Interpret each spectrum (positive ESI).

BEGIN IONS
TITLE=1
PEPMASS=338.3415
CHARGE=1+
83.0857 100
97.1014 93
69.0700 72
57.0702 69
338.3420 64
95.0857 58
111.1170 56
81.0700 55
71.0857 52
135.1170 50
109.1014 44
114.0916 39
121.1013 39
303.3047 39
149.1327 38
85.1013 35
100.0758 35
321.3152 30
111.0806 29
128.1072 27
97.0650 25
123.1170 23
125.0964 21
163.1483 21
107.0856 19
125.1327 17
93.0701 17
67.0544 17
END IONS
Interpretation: Likely formula C22H43NO ([M+H]+, ion C22H44NO+). (p = 0.95). RT 24.3 min.
Annotated peaks: m/z 57.0702 C4H9+ | m/z 67.0544 C5H7+ | m/z 69.0700 C5H9+ | m/z 71.0857 C5H11+ | m/z 81.0700 C6H9+ | m/z 83.0857 C6H11+ | m/z 85.1013 C6H13+ | m/z 93.0701 C7H9+ | m/z 95.0857 C7H11+ | m/z 97.0650 C6H9O+ | m/z 97.1014 C7H13+ | m/z 100.0758 C5H10NO+ | m/z 107.0856 C8H11+ | m/z 109.1014 C8H13+ | m/z 111.0806 C7H11O+ | m/z 111.1170 C8H15+ | m/z 114.0916 C6H12NO+ | m/z 121.1013 C9H13+ | m/z 123.1170 C9H15+ | m/z 125.0964 C8H13O+ | m/z 125.1327 C9H17+ | m/z 128.1072 C7H14NO+ | m/z 135.1170 C10H15+ | m/z 149.1327 C11H17+ | m/z 163.1483 C12H19+ | m/z 303.3047 C22H39+ | m/z 321.3152 C22H41O+ | m/z 338.3420 C22H44NO+ precursor

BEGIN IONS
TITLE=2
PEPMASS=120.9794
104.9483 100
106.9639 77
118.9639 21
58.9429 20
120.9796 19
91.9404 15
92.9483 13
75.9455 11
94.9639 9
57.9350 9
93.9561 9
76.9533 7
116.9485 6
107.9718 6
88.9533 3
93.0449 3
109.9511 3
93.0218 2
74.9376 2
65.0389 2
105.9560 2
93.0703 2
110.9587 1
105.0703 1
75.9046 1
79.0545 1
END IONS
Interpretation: Reads as inorganic or metal-containing ion. (p = 0.80). RT 24.3 min.

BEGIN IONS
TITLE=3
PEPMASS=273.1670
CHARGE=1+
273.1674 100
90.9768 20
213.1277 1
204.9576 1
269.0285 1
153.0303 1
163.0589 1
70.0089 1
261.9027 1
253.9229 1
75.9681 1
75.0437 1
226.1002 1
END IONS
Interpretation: Reads as inorganic or metal-containing ion. This scan alone may not settle the call. (p = 0.76). RT 24.3 min.

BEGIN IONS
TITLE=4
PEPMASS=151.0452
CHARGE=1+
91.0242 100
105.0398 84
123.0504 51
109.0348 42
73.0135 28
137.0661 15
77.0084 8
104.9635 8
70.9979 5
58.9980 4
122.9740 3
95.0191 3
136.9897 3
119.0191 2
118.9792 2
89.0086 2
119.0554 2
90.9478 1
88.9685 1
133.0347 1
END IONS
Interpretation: Neutral losses: CO to 123.0504, C2H2O to 109.0348, CH2O2 to 105.0398, C2H4O2 to 91.0242. RT 24.3 min.

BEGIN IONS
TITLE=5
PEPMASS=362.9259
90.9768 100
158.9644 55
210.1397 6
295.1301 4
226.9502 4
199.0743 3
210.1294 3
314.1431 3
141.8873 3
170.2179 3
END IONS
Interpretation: Probably not a sample metabolite as such: salt cluster ion, C5H5O10Na6+. (p = 0.94). RT 24.3 min.

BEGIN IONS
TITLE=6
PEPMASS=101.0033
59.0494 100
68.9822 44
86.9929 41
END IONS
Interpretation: Composition C2H6NaOS+; not identified further. Another ion of the same compound would help confirm this. RT 24.3 min.

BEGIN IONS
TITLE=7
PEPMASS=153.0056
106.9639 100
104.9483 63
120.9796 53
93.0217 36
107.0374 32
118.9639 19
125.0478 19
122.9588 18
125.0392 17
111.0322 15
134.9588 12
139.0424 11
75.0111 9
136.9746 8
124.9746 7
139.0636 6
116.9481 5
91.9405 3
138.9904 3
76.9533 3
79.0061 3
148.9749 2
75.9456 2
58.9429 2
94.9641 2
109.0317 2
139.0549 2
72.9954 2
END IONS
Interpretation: Reads as inorganic or metal-containing ion. (p = 0.80). RT 24.3 min.

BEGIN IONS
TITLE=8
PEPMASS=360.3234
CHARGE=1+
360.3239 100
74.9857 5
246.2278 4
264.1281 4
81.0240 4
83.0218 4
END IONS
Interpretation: Composition C22H43NNaO+; not identified further. Another ion of the same compound would help confirm this. RT 24.3 min.

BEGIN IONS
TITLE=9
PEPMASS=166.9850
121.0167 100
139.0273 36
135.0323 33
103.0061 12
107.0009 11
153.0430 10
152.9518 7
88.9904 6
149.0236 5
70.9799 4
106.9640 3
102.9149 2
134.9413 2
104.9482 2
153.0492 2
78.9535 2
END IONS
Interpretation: Reads as inorganic or metal-containing ion. This scan alone may not settle the call. (p = 0.78). RT 24.4 min.

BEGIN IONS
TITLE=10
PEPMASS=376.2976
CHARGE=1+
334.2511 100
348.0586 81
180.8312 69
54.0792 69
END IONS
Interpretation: Ion formula probably C22H43KNO+. Another ion of the same compound would help confirm this. RT 24.4 min.

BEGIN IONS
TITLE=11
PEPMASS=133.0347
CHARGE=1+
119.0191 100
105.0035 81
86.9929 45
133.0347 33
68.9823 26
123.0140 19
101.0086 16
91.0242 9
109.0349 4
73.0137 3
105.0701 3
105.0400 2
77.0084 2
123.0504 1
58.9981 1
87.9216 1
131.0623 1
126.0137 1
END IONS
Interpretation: Probably not a sample metabolite as such: magnesium adduct ion, MgC3H9O4+. (p = 0.97). RT 24.4 min.

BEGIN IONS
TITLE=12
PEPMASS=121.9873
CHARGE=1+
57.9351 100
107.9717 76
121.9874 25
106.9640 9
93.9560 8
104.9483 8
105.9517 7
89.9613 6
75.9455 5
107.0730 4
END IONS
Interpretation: Reads as inorganic or metal-containing ion. (p = 0.80). RT 24.4 min.

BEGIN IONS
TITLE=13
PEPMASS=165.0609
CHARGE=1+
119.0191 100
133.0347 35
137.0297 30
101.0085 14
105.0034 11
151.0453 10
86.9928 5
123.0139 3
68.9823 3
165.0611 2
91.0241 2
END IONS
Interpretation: Probably not a sample metabolite as such: magnesium adduct ion, MgC4H13O5+. (p = 0.94). RT 24.4 min.

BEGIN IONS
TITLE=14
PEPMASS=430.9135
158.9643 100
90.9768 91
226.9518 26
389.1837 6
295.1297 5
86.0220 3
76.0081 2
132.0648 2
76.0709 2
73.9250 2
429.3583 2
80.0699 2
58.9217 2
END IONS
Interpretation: Probably not a sample metabolite as such: salt cluster ion, C6H6O12Na7+. (p = 0.84). RT 24.4 min.

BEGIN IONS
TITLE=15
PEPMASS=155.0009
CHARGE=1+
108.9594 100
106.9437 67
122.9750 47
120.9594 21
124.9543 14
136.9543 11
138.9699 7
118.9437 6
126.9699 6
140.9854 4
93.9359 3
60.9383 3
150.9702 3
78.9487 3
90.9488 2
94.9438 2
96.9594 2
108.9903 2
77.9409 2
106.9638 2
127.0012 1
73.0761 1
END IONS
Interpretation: Neutral losses: CH4O to 122.9750, C2H6O to 108.9594. RT 24.4 min.

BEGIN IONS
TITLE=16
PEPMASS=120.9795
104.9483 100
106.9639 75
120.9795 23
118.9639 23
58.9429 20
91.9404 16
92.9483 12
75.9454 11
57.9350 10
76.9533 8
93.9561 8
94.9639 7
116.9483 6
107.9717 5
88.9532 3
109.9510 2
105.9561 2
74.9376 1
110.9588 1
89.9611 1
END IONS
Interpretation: Reads as inorganic or metal-containing ion. (p = 0.80). RT 24.4 min.

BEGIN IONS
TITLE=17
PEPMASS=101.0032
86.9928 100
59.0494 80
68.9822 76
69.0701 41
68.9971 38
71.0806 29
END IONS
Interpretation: Composition C2H6NaOS+; not identified further. Another ion of the same compound would help confirm this. RT 24.5 min.

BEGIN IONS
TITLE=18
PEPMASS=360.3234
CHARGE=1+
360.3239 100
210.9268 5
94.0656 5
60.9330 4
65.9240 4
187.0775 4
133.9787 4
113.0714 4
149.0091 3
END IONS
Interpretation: Composition C22H43NNaO+; not identified further. Another ion of the same compound would help confirm this. RT 24.5 min.

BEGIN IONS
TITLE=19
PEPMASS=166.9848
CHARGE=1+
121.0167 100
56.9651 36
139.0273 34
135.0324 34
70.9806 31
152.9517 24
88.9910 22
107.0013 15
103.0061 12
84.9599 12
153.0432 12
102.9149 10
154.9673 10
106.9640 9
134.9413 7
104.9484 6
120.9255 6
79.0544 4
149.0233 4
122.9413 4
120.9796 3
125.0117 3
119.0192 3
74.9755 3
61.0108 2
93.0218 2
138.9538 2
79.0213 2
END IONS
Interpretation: Reads as inorganic or metal-containing ion. This scan alone may not settle the call. (p = 0.78). RT 24.5 min.

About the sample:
Instrument: Q Exactive HF
Method: LC-HRMS Q Exactive HF, positive mode
Extract: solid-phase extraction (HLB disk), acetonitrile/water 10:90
Setting: river, Luxembourg monitoring
Material: river surface water
Study: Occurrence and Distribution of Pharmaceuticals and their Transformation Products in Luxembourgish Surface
